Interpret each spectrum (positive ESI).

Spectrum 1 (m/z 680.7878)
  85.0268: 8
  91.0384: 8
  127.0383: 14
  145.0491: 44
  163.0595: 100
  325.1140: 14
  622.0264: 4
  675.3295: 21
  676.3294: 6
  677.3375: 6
By mass alone: 163.0595 C6H11O5+, 145.0491 C6H9O4+, 127.0383 C6H7O3+, 91.0384 C3H7O3+. Often a marker: 163.0595 (hexose oxonium); isomers are possible. Observed at 0.5 min.

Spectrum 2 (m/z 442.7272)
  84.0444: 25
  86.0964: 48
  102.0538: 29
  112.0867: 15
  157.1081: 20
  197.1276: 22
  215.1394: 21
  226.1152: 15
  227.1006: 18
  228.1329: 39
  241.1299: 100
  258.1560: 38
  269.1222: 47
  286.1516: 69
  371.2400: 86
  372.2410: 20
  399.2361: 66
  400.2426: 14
By mass alone: 112.0867 C5H10N3+, 86.0964 C5H12N+, 84.0444 C4H6NO+. Often a marker: 86.0964 (leucine or isoleucine immonium), 84.0444 (glutamate or glutamine fragment); isomers are possible. Observed at 3.2 min.

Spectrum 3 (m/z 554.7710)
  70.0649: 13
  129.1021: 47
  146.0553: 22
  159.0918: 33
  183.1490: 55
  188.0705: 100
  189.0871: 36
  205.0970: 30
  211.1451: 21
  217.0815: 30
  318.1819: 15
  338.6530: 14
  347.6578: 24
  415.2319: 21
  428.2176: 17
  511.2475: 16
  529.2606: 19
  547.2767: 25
By mass alone: 129.1021 C6H13N2O+, 70.0649 C4H8N+. Observed at 3.7 min.

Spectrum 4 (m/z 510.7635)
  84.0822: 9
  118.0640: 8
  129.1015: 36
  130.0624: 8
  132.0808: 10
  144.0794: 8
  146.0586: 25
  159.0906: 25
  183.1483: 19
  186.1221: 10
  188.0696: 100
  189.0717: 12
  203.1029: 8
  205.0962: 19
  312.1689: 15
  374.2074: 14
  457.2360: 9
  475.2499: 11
By mass alone: 159.0906 C10H11N2+, 129.1015 C6H13N2O+, 118.0640 C8H8N+. Often a marker: 159.0906 (tryptophan immonium); isomers are possible. Observed at 4.0 min.

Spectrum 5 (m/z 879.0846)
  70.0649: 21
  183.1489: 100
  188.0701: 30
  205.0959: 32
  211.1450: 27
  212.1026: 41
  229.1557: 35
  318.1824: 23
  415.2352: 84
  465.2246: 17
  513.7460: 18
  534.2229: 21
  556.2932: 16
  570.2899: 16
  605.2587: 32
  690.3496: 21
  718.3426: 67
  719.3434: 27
By mass alone: 70.0649 C4H8N+. Often a marker: 70.0649 (proline immonium); isomers are possible. Observed at 4.5 min.

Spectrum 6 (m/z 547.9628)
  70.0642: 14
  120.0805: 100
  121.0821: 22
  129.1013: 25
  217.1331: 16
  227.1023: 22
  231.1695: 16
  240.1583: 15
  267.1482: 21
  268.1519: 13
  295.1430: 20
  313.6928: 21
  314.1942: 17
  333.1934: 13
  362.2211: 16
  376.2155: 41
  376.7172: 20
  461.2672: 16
By mass alone: 129.1013 C6H13N2O+, 120.0805 C8H10N+, 70.0642 C4H8N+. Often a marker: 120.0805 (phenylalanine immonium); isomers are possible. Observed at 4.5 min.

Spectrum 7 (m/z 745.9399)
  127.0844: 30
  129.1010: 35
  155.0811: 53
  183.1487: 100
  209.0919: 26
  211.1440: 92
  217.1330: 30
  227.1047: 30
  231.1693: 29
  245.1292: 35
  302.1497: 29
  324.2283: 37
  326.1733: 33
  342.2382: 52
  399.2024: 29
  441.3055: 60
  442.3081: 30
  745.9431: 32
By mass alone: 155.0811 C7H11N2O2+. Observed at 4.7 min.

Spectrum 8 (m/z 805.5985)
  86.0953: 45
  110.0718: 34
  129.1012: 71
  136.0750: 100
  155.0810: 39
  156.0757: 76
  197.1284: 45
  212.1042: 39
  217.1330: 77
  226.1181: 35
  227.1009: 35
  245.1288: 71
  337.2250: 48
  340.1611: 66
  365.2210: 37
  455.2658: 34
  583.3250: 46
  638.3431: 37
By mass alone: 156.0757 C6H10N3O2+, 155.0810 C7H11N2O2+, 136.0750 C8H10NO+. Often a marker: 136.0750 (tyrosine immonium); isomers are possible. Observed at 4.9 min.

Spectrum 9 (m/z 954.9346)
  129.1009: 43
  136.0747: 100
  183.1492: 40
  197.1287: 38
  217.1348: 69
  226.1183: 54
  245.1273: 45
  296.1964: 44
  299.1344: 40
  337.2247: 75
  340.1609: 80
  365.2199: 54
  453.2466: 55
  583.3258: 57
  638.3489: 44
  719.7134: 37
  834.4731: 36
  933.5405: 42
By mass alone: 136.0747 C8H10NO+. Often a marker: 136.0747 (tyrosine immonium); isomers are possible. Observed at 5.0 min.

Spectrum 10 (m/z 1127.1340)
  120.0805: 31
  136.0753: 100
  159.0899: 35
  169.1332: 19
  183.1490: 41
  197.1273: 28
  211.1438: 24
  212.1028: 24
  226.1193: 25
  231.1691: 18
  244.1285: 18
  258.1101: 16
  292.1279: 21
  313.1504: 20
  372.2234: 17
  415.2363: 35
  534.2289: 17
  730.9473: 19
By mass alone: 169.1332 C9H17N2O+, 136.0753 C8H10NO+, 120.0805 C8H10N+. Often a marker: 136.0753 (tyrosine immonium), 120.0805 (phenylalanine immonium); isomers are possible. Observed at 5.1 min.

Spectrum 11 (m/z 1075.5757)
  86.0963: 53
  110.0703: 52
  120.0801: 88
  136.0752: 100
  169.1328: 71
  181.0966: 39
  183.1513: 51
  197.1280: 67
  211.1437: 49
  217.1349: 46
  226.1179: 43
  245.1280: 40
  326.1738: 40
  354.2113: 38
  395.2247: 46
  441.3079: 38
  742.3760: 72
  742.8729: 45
By mass alone: 169.1328 C9H17N2O+, 136.0752 C8H10NO+, 120.0801 C8H10N+, 110.0703 C5H8N3+, 86.0963 C5H12N+. Often a marker: 136.0752 (tyrosine immonium), 120.0801 (phenylalanine immonium), 110.0703 (histidine immonium); isomers are possible. Observed at 5.3 min.

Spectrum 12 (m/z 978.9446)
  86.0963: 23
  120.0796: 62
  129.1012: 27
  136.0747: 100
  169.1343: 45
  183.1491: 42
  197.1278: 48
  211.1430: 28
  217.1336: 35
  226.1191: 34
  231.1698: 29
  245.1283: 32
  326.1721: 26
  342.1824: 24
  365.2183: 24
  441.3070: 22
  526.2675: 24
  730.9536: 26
By mass alone: 136.0747 C8H10NO+, 120.0796 C8H10N+, 86.0963 C5H12N+. Often a marker: 136.0747 (tyrosine immonium), 120.0796 (phenylalanine immonium), 86.0963 (leucine or isoleucine immonium); isomers are possible. Observed at 5.4 min.

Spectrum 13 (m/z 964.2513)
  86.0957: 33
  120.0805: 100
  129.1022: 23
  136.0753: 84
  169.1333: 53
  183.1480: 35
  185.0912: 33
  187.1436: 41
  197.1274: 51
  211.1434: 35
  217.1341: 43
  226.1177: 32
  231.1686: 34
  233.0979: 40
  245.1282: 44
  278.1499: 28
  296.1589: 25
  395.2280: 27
By mass alone: 169.1333 C9H17N2O+, 136.0753 C8H10NO+, 129.1022 C6H13N2O+, 120.0805 C8H10N+, 86.0957 C5H12N+. Often a marker: 136.0753 (tyrosine immonium), 120.0805 (phenylalanine immonium), 86.0957 (leucine or isoleucine immonium); isomers are possible. Observed at 5.4 min.

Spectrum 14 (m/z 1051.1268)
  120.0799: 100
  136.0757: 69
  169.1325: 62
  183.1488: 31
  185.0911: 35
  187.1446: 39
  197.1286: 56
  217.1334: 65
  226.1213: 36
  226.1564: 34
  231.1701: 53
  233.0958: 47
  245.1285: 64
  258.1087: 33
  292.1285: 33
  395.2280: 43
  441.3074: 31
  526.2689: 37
By mass alone: 169.1325 C9H17N2O+, 136.0757 C8H10NO+, 120.0799 C8H10N+. Often a marker: 136.0757 (tyrosine immonium), 120.0799 (phenylalanine immonium); isomers are possible. Observed at 5.4 min.

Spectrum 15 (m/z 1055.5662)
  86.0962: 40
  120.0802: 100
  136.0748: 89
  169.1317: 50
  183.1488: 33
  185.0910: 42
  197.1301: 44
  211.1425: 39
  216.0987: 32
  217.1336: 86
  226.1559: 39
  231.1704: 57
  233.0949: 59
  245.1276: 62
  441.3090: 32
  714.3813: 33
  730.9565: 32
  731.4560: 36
Precursor loses C12H20O10 to 731.4560. By mass alone: 136.0748 C8H10NO+, 120.0802 C8H10N+, 86.0962 C5H12N+. Often a marker: 136.0748 (tyrosine immonium), 120.0802 (phenylalanine immonium), 86.0962 (leucine or isoleucine immonium); isomers are possible. Observed at 5.4 min.

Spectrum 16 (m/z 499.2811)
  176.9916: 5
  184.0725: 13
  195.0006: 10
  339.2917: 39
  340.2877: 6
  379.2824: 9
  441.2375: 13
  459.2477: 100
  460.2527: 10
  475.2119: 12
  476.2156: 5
Ranked ion formulas (unconfirmed): C28H39N2O6+ (69% of fragment height). Observed at 7.1 min.

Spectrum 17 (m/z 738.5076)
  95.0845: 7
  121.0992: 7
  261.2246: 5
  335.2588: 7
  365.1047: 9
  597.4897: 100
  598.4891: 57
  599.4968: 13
Best ion formula, uncertain: C41H73NO8P+. The call may need more than this one scan. Observed at 10.2 min.

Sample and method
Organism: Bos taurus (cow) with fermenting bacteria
MS platform: maXis
Run details: extract: ethanol-water (19:1); method: C18 reverse phase, positive ESI, maXis Impact; material: milk with yogurt culture; brand: homemade (Horizon milk + Oikos yogurt)
Data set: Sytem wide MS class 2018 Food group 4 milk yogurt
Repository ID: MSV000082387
